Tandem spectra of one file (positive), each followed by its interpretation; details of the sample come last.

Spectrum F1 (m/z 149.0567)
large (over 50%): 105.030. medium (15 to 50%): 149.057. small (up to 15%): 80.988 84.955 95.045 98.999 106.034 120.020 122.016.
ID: Likely formula C7H10O2 ([M+Na]+, ion C7H10NaO2+). This scan alone may not settle the call. Eluted at 2 s.

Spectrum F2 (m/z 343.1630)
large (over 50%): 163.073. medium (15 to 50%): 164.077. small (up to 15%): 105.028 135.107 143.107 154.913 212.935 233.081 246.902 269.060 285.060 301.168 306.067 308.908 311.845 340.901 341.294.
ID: Formula candidates: C19H23N2O4+ (43% of fragment height). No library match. Eluted at 6 s.

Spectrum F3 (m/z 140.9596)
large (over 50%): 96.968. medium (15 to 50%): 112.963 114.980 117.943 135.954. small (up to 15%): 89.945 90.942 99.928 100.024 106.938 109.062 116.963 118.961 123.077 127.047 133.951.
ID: Reads as inorganic or metal-containing ion. Eluted at 12 s.

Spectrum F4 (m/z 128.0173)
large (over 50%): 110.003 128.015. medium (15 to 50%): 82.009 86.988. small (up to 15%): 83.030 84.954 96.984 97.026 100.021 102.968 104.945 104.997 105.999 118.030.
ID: Composition C5H6NOS+; not identified further. This scan alone may not settle the call. Eluted at 12 s.

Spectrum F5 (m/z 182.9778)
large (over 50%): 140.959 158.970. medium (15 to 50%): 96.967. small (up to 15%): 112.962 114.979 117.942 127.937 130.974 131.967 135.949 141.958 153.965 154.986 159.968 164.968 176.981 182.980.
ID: Reads as inorganic or metal-containing ion. Eluted at 12 s.

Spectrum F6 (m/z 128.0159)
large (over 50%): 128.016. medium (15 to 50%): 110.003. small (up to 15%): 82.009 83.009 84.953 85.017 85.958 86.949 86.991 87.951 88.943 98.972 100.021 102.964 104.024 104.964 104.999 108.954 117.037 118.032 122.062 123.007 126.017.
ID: Losses from the precursor: CO to 100.021. Composition C5H6NOS+; not identified further. This scan alone may not settle the call. Eluted at 13 s.

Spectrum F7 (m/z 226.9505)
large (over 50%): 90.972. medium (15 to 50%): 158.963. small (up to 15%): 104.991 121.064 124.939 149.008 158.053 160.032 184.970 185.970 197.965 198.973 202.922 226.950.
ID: Likely salt cluster ion: C3H3O6Na4+. Eluted at 14 s.

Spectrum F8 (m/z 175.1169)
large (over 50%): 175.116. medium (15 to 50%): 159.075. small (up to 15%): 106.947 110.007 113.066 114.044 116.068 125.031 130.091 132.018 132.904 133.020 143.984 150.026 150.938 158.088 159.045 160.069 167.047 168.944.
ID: Losses from the precursor: NH3 to 158.088. Composition C6H15N4O2+; not identified further. This scan alone may not settle the call. Eluted at 14 s.

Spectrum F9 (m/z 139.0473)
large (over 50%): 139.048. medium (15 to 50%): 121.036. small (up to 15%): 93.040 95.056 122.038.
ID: Losses from the precursor: H2O to 121.036. Best ion formula, uncertain: C4H8N2NaO2+. Eluted at 15 s.

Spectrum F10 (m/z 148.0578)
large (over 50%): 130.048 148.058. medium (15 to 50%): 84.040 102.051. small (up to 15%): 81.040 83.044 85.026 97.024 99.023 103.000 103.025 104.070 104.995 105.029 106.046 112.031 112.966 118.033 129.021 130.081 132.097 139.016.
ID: Losses from the precursor: H2O to 130.048, CH2O2 to 102.051. Best ion formula, uncertain: C3H11NNaO4+. Another ion of the same compound would help confirm this. Eluted at 17 s.

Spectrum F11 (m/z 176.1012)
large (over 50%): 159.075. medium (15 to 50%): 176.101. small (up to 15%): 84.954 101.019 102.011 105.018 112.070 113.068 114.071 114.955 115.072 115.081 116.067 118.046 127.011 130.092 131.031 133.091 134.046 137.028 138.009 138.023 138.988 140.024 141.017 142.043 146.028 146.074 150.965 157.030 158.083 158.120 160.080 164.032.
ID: Losses from the precursor: NH3 to 159.075. Likely formula C6H13N3O3 ([M+H]+, ion C6H14N3O3+). This scan alone may not settle the call. Eluted at 18 s.
Candidates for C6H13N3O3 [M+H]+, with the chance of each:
- Citrulline, NC(=O)NCCCC(N)C(=O)O, p=0.29
- ethyl 4,4,4-triamino-3-oxobutanoate, CCOC(=O)CC(=O)C(N)(N)N, p=0.04
- not listed, p=0.67

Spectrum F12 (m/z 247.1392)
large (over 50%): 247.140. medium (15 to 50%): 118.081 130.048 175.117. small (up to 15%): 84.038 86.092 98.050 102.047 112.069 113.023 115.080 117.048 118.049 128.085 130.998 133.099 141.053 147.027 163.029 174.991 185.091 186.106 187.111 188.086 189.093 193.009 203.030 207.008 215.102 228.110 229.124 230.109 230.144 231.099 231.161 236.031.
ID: Composition C9H19N4O4+; not identified further. This scan alone may not settle the call. Eluted at 21 s.

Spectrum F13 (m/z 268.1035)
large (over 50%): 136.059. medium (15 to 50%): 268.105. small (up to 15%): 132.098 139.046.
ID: [M+H]+ of C10H13N5O4, probably Adenosine, Nc1ncnc2c1ncn2C1OC(CO)C(O)C1O. Eluted at 23 s.
Candidates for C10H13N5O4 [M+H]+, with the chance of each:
- Adenosine, Nc1ncnc2c1ncn2C1OC(CO)C(O)C1O, p=0.75
- not listed, p=0.25

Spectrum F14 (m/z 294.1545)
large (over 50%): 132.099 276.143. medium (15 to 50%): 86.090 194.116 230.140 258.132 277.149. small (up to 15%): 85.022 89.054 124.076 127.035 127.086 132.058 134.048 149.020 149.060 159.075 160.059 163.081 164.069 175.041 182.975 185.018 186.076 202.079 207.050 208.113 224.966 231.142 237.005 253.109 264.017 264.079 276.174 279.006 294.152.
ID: Losses from the precursor: H2O to 276.143, 2 H2O to 258.132. Best ion formula, uncertain: C12H24NO7+. Eluted at 26 s.

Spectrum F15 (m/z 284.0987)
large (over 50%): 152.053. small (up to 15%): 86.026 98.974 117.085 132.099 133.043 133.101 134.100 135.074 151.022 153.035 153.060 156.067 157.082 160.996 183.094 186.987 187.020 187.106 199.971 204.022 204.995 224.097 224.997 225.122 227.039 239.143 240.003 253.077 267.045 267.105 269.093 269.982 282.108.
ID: Best ion formula, uncertain: C10H14N5O5+. Eluted at 27 s.
Candidates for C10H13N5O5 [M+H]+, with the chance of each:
- Guanosine, Nc1nc2c(ncn2C2OC(CO)C(O)C2O)c(=O)[nH]1, p=0.10
- not listed, p=0.90

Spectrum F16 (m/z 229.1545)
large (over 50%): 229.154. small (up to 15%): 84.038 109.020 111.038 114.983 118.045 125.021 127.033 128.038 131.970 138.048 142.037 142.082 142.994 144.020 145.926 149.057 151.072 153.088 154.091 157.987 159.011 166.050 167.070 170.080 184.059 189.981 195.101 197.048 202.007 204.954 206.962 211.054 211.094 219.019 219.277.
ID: Losses from the precursor: C3H9N to 170.080. Best ion formula, uncertain: C11H21N2O3+. This spectrum alone may not be enough to confirm it. Eluted at 27 s.

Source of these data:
Organism: Homo sapiens
Instrument: maXis
Material: skin
Clinical group: healthy
Study: DrugMetabolism
Keywords: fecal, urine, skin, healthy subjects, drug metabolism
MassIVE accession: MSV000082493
